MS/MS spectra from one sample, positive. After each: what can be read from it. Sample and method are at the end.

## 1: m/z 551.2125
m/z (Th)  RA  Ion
235.0954  24
239.1402  12  C15H20NaO+
287.1040  34  C18H16NaO2+
303.0916  14
337.1017  100
338.1107  39  C16H17N3NaO4+
370.1178  11
448.0234  11
519.5002  13
549.2114  17
Identity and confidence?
The ion is C26H32N4NaO8+. This scan alone may not settle the call. Observed at 107 s.
Chance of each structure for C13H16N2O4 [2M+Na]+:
Phenylacetylglutamine, NC(=O)CCC(NC(=O)Cc1ccccc1)C(=O)O, p=0.30
not listed, p=0.70

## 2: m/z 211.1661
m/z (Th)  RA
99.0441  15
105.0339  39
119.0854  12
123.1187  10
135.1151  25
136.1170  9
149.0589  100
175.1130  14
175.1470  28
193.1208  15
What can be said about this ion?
No formula scored well. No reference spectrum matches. Observed at 225 s.

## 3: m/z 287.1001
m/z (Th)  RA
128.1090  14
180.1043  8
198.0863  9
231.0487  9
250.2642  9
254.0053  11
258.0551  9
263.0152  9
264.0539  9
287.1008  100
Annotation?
Ion formula probably C13H16N2NaO4+. This scan alone may not settle the call. Observed at 102 s.

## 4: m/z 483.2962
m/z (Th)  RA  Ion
369.2096  33
375.2540  44  C23H35O4+
387.2167  33  C23H31O5+ (loss of C3H12O3)
387.2486  32
393.2394  30
411.2522  73  C26H35O4+ (loss of H8O4)
429.2645  100  C26H37O5+ (loss of 3 H2O)
430.2644  30
445.2593  37
447.2724  61  C26H39O6+ (loss of 2 H2O)
Annotation?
Ion formula probably C26H43O8+. Observed at 209 s.

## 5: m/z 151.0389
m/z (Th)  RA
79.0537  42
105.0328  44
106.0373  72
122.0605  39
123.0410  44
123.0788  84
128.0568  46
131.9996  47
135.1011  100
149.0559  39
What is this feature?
C8H7O3+; most likely C8H6O3 as [M+H]+. No structure assigned. Observed at 118 s.

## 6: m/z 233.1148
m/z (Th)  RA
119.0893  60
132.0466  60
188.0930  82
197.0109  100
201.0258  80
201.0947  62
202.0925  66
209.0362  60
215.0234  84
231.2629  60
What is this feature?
The ion is C12H18NaO3+. Another ion of the same compound would help confirm this. Observed at 226 s.

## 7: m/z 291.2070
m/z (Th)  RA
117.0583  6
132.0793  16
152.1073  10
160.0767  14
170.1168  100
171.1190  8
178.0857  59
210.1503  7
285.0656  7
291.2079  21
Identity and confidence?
Small ions: 152.1073 C9H14NO+. Formula candidates: C17H27N2O2+ (37% of fragment height). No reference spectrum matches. Observed at 178 s.

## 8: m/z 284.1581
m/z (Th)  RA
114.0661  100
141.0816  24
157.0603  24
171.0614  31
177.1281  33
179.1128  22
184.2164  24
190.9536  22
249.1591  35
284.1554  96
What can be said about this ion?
Small ions: 157.0603 C6H9N2O3+. No formula scored well. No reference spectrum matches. Observed at 113 s.

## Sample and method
Species: Homo sapiens
Acquired on: maXis
Sample metadata: material: feces
Project: Danone fermentation study
Accession: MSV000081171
